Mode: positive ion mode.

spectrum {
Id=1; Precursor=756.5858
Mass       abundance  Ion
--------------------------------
70.9991    12
86.0993    11
87.1019    10
94.1246    8
99.0613    8
149.1377   11
176.0604   13
182.1902   9          C12H24N+
184.0722   100
190.0191   9
228.9133   8
241.1332   11
276.1896   12
276.9500   9
284.1956   8
308.2959   8          C20H38NO+
337.3063   9
339.2941   8
343.9566   13
365.3074   8
392.2867   8
400.9926   9
561.2235   10
590.0965   11
613.5922   10         C42H77O2+
629.0071   8
697.4897   10
729.8935   10
}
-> Best ion formula, uncertain: C43H83NO7P+. A better scan would help confirm this. Retention time: 418 s.

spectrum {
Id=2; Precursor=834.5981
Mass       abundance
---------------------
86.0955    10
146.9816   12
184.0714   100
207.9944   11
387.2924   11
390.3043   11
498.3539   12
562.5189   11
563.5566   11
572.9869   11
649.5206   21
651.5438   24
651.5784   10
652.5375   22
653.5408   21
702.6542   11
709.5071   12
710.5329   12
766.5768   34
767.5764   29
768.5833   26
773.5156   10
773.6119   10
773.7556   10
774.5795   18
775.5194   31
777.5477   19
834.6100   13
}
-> Best ion formula, uncertain: C48H85NO8P+. Retention time: 589 s.

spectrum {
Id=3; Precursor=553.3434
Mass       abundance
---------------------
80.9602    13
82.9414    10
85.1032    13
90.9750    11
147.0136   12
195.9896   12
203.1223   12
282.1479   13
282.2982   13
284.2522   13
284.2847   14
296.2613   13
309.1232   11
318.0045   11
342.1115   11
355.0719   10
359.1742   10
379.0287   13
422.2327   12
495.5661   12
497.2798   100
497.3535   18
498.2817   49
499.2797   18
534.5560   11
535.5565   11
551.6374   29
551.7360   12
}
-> Neutral losses: C4H8 to 497.2798. Retention time: 628 s.

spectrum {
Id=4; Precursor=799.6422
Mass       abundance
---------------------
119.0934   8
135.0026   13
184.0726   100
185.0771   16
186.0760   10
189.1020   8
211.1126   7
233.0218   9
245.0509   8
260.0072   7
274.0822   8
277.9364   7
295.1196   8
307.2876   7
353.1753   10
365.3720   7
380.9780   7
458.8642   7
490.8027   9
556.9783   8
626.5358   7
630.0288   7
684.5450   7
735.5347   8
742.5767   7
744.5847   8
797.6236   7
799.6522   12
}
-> Tentatively the lipid PC O-38:3 (C46H88NO7P, [M+H]+). What was isolated is the M+1 isotope of that ion. Retention time: 433 s.

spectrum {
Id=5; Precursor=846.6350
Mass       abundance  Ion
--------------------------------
60.8950    5
125.0000   14         C2H6O4P+
142.9970   6
184.0720   100
184.1217   5
207.1283   5
209.1273   6
210.1116   6          C11H16NO3+
305.9971   5
337.1184   5          C17H22O5P+
367.1794   5
414.0788   6
439.0475   5
493.1797   5
510.9382   5
544.3369   5          C28H51NO7P+
565.5311   5          C40H69O+
650.9118   5
660.2824   6
757.5074   6
775.5484   5
784.5345   6
785.5612   7
786.5768   5          C47H81NO6P+
787.5618   9          C47H80O7P+
788.5674   6
844.6136   13
846.6374   8          C50H89NO7P+ precursor
}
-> Tentatively the lipid PC O-42:7 (C50H88NO7P, [M+H]+). Retention time: 519 s.

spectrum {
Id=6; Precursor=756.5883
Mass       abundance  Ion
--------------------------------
50.0618    5
79.0544    4          C6H7+
84.9945    4
97.1069    4
131.9994   4
135.1169   5          C10H15+
136.0868   9
146.9808   6
148.9923   5
153.1286   4
164.0090   4
184.0723   100
185.0750   10
266.2573   4
279.2345   5
311.1407   5          C16H24O4P+
328.9782   4
337.2721   17         C21H37O3+
338.2771   8
339.2874   6          C21H39O3+
365.3109   5
393.2879   4
476.7947   4
551.5128   5
573.4873   4          C37H65O4+
615.5789   9
742.6352   4
754.5774   5
}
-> Best ion formula, uncertain: C43H83NO7P+. Likely class: Glycerophospholipids. Retention time: 586 s.

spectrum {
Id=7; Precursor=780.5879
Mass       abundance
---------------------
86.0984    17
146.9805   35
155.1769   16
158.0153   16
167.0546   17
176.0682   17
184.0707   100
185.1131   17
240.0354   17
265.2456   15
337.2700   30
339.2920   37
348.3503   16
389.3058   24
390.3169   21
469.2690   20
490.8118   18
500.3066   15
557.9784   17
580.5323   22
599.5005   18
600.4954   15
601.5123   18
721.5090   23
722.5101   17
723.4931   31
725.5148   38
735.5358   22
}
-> Best ion formula, uncertain: C45H83NO7P+. Retention time: 596 s.

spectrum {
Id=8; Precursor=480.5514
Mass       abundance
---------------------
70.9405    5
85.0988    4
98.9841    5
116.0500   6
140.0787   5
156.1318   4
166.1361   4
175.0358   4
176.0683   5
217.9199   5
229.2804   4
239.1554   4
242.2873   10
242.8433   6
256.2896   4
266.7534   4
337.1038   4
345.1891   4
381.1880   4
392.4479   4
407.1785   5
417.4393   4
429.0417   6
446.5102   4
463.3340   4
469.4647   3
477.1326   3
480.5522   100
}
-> Best ion formula, uncertain: C33H70N+. A better scan would help confirm this. Retention time: 586 s.

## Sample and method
Organism: Homo sapiens
Mass spectrometer: maXis
Method: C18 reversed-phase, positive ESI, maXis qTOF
Material: mouth rinse
Project: Cross Sectional CF Sputum Samples
Tags: cystic fibrosis, sputum
MassIVE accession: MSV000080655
